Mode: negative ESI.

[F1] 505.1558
large [50-100%]: m/z 193.0503 [C10H9O4-]; 283.0820; 445.1336; 109.0294 [C6H5O2-]
medium [15-50%]: m/z 195.0660 [C10H11O4-]; 135.0451 [C8H7O2-]; 251.0558; 413.1083; 205.0507 [C11H9O4-]; 256.9442
Interpretation: Best ion formula, uncertain: C21H29O14-. CE 27.5.

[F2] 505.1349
large [50-100%]: m/z 193.0503 [C10H9O4-]; 165.0556 [C9H9O3-]; 341.1025
medium [15-50%]: m/z 150.0321 [C8H6O3-•]; 195.0661 [C10H11O4-]; 134.0373 [C8H6O2-•]; 71.0138 [C3H3O2-]; 178.0270 [C9H6O4-•]; 115.0037 [C4H3O4-]; 389.1246 [C20H21O8-]
Interpretation: Tentatively Feruloylmalate(4-O-8)Coniferyl alcohol-2, COc1cc(C(O)C(CO)Oc2ccc(C=CC(=O)OC(CC(=O)O)C(=O)O)cc2OC)ccc1O (C24H26O12, [M-H]-). CE 27.5.
Candidates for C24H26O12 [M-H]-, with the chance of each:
- Feruloylmalate(4-O-8)Coniferyl alcohol-2, COc1cc(C(O)C(CO)Oc2ccc(C=CC(=O)OC(CC(=O)O)C(=O)O)cc2OC)ccc1O (62%)
- other (38%)

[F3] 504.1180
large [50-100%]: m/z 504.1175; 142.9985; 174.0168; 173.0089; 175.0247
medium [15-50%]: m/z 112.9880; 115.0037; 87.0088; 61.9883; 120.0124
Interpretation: By mass alone: 142.9985 C5H3O5-, 115.0037 C4H3O4-, 87.0088 C3H3O3-. No confident formula. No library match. CE 27.5.

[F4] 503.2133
large [50-100%]: m/z 387.2016
medium [15-50%]: m/z 71.0138 [C3H3O2-]; 133.0295 [C8H5O2-]; 177.0192 [C9H5O4-]
small [0-15%]: m/z 59.0138 [C2H3O2-]; 115.0037 [C4H3O4-]; 225.1494 [C13H21O3-]; 388.2046; 101.0244 [C4H5O3-]; 133.0146 [C4H5O5-]
Interpretation: Likely formula C23H36O12 ([M-H]-, ion C23H35O12-). CE 27.5.

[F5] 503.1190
large [50-100%]: m/z 133.0295 [C8H5O2-]; 177.0191 [C9H5O4-]
medium [15-50%]: m/z 71.0138 [C3H3O2-]; 105.0345 [C7H5O-]; 115.0036 [C4H3O4-]
small [0-15%]: m/z 178.0269 [C9H6O4-•]; 135.0452 [C8H7O2-]; 179.0348 [C9H7O4-]; 387.2010; 59.0137 [C2H3O2-]
Interpretation: Likely formula C24H24O12 ([M-H]-, ion C24H23O12-). CE 27.5.

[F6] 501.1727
large [50-100%]: m/z 339.1192
medium [15-50%]: m/z 219.0772 [C11H11N2O3-]; 205.0616 [C10H9N2O3-]; 501.1712 [precursor]; 191.0825 [C10H11N2O2-]; 96.9600
small [0-15%]: m/z 177.0667 [C9H9N2O2-]; 277.0349; 59.0138 [C2H3O2-]; 163.0400 [C9H7O3-]
Interpretation: Best ion formula, uncertain: C21H29N2O12-. CE 27.5.

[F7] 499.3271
large [50-100%]: m/z 59.0138 [C2H3O2-]
medium [15-50%]: m/z 277.2169
small [0-15%]: m/z 71.0138 [C3H3O2-]; 365.2688; 283.1344; 91.0401; 115.0039; 319.2289
Interpretation: Best ion formula, uncertain: C27H47O8-. CE 27.5.

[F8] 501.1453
large [50-100%]: m/z 159.0298 [C6H7O5-]; 83.0138 [C4H3O2-]
medium [15-50%]: m/z 127.0036 [C5H3O4-]
small [0-15%]: m/z 87.0451 [C4H7O2-]; 57.0344 [C3H5O-]; 85.0295 [C4H5O2-]; 191.0556; 55.0186; 115.0401; 71.0137
Interpretation: Likely formula C18H30O16 ([M-H]-, ion C18H29O16-). CE 27.5.

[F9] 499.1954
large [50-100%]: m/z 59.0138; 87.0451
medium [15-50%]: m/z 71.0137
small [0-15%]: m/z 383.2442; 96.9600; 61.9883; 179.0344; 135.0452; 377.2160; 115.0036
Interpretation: By mass alone: 87.0451 C4H7O2-, 71.0137 C3H3O2-, 59.0138 C2H3O2-. No confident formula. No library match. CE 27.5.

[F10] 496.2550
large [50-100%]: m/z 61.9883
small [0-15%]: m/z 433.2590; 145.0296 [C9H5O2-]; 245.0430
Interpretation: Best ion formula, uncertain: C25H38NO9-. CE 27.5.

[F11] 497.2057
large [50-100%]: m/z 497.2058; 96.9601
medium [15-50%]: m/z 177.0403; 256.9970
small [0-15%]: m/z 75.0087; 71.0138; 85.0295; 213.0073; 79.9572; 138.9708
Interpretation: By mass alone: 75.0087 C2H3O3-, 71.0138 C3H3O2-. No confident formula. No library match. CE 27.5.

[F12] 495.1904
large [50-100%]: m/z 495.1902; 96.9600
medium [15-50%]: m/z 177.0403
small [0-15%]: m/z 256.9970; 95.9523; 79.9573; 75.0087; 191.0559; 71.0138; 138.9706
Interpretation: By mass alone: 75.0087 C2H3O3-, 71.0138 C3H3O2-. No confident formula. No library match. CE 27.5.

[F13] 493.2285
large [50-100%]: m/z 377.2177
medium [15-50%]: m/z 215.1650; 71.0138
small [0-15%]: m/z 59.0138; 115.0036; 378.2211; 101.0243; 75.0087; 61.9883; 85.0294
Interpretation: Likely formula C22H38O12 ([M-H]-, ion C22H37O12-). CE 27.5.

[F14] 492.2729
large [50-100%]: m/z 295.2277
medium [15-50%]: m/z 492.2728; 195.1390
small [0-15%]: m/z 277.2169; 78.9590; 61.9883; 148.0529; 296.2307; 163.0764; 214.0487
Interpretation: The ion is C23H43NO8P-. CE 27.5.

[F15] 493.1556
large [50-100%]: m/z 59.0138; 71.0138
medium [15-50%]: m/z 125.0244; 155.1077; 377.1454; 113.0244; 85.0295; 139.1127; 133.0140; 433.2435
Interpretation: By mass alone: 139.1127 C9H15O-, 125.0244 C6H5O3-, 113.0244 C5H5O3-, 85.0295 C4H5O2-, 71.0138 C3H3O2-, 59.0138 C2H3O2-. Commonly read as 113.0244 (hexuronic acid or hexose fragment), though other structures fit. Formula candidates: C25H25N4O5S- (score 0.25, explains 90%). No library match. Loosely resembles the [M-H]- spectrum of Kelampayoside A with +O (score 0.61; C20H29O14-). CE 27.5.

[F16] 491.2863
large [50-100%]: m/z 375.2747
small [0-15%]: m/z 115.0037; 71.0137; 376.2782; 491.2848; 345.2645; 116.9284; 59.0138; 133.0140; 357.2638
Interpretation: Likely formula C24H44O10 ([M-H]-, ion C24H43O10-). CE 27.5.

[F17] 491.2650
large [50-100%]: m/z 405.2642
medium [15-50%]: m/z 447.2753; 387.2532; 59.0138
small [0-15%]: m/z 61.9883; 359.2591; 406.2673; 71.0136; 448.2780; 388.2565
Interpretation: Best ion formula, uncertain: C27H39O8-. CE 27.5.

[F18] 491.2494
large [50-100%]: m/z 431.2282; 59.0138 [C2H3O2-]
medium [15-50%]: m/z 71.0138 [C3H3O2-]; 101.0244 [C4H5O3-]; 161.0454 [C6H9O5-]; 113.0245 [C5H5O3-]; 85.0294 [C4H5O2-]; 89.0244 [C3H5O3-]
small [0-15%]: m/z 73.0294 [C3H5O2-]; 133.0141 [C4H5O5-]
Interpretation: The ion is C23H39O11-. CE 27.5.

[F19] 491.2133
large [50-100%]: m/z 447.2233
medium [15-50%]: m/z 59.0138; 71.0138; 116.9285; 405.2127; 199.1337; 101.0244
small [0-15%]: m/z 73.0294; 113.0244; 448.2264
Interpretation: Likely formula C22H36O12 ([M-H]-, ion C22H35O12-). CE 27.5.

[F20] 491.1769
large [50-100%]: m/z 88.9880 [C2HO4-]
small [0-15%]: m/z 60.9931 [CHO3-]; 59.0138 [C2H3O2-]; 89.0244 [C3H5O3-]; 71.0138 [C3H3O2-]; 128.0355; 431.2296
Interpretation: Best ion formula, uncertain: C21H31O13-. CE 27.5.

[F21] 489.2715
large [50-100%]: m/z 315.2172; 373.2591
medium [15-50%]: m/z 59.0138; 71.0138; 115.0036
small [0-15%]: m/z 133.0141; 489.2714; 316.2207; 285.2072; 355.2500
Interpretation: By mass alone: 115.0036 C4H3O4-, 71.0138 C3H3O2-, 59.0138 C2H3O2-. Formula candidates: C25H37N4O6- (score 0.12, explains 83%). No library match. CE 27.5.

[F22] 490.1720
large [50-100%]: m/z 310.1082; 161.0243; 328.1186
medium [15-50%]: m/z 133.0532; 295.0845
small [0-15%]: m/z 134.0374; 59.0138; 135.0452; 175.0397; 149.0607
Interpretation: Likely formula C24H29NO10 ([M-H]-, ion C24H28NO10-). CE 27.5.

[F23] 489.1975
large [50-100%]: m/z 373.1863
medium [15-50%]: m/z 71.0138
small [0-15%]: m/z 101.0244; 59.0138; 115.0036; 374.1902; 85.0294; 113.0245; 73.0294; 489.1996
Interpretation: Best ion formula, uncertain: C22H33O12-. CE 27.5.

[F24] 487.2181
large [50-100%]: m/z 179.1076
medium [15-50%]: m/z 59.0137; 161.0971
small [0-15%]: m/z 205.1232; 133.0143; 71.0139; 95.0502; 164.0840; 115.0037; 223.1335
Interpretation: By mass alone: 95.0502 C6H7O-, 71.0139 C3H3O2-, 59.0137 C2H3O2-. No confident formula. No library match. CE 27.5.

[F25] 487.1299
large [50-100%]: m/z 145.0141 [C5H5O5-]; 101.0244 [C4H5O3-]
small [0-15%]: m/z 73.0295; 57.0344; 145.0621; 146.0456; 146.0175
Interpretation: Likely formula C17H28O16 ([M-H]-, ion C17H27O16-). CE 27.5.

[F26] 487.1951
large [50-100%]: m/z 209.1181 [C12H17O3-]; 487.1948 [precursor]
medium [15-50%]: m/z 152.9957 [C3H6O5P-]; 78.9590 [O3P-]; 455.1682
small [0-15%]: m/z 227.1285 [C12H19O4-]; 59.0138 [C2H3O2-]; 71.0137 [C3H3O2-]; 83.0502 [C5H7O-]; 133.0144 [C4H5O5-]
Interpretation: Best ion formula, uncertain: C19H36O12P-. CE 27.5.

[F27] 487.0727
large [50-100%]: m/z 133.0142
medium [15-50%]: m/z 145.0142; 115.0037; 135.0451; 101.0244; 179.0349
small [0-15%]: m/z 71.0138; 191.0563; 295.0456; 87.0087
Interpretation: By mass alone: 115.0037 C4H3O4-, 101.0244 C4H5O3-, 71.0138 C3H3O2-. No confident formula. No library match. CE 27.5.

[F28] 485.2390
large [50-100%]: m/z 59.0138 [C2H3O2-]
medium [15-50%]: m/z 369.2274; 71.0138 [C3H3O2-]
small [0-15%]: m/z 115.0036 [C4H3O4-]; 133.0147 [C4H5O5-]; 85.0294 [C4H5O2-]; 325.1454; 101.0242 [C4H5O3-]; 61.9880; 369.1324
Interpretation: Best ion formula, uncertain: C24H37O10-. CE 27.5.

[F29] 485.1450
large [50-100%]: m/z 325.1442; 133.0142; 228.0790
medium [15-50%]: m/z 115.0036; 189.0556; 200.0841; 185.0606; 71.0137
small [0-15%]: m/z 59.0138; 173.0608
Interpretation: By mass alone: 115.0036 C4H3O4-, 71.0137 C3H3O2-, 59.0138 C2H3O2-. No confident formula. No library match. CE 27.5.

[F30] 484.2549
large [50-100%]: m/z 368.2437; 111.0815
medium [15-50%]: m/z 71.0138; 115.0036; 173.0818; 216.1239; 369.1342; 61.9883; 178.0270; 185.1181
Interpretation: By mass alone: 115.0036 C4H3O4-, 111.0815 C7H11O-, 71.0138 C3H3O2-. No confident formula. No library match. CE 27.5.

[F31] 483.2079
large [50-100%]: m/z 423.1867; 71.0138 [C3H3O2-]; 179.0560 [C6H11O6-]; 59.0137 [C2H3O2-]; 89.0244 [C3H5O3-]; 101.0244 [C4H5O3-]
medium [15-50%]: m/z 96.9601; 113.0244 [C5H5O3-]; 119.0349 [C4H7O4-]; 161.0453 [C6H9O5-]
Interpretation: The ion is C20H35O13-. CE 27.5.

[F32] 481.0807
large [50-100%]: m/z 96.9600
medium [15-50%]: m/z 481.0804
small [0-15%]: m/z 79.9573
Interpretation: Formula candidates: C21H26BrN2O4S- (score 0.24, explains 100%). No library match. CE 27.5.

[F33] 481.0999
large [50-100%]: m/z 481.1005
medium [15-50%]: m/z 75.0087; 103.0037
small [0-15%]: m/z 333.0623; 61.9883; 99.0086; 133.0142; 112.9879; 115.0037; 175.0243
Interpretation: By mass alone: 115.0037 C4H3O4-, 103.0037 C3H3O4-, 99.0086 C4H3O3-, 75.0087 C2H3O3-. No confident formula. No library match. CE 27.5.

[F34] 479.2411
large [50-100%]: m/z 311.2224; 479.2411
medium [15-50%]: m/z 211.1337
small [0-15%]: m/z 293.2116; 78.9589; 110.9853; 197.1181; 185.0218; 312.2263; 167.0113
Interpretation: Likely formula C22H41O9P ([M-H]-, ion C22H40O9P-). CE 27.5.

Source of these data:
Organism listed for the study: Solanum nigrum
Acquired on: Q Exactive
Study: Reference metabolome of Solanum nigrum, several tissues, redundant spectra removed
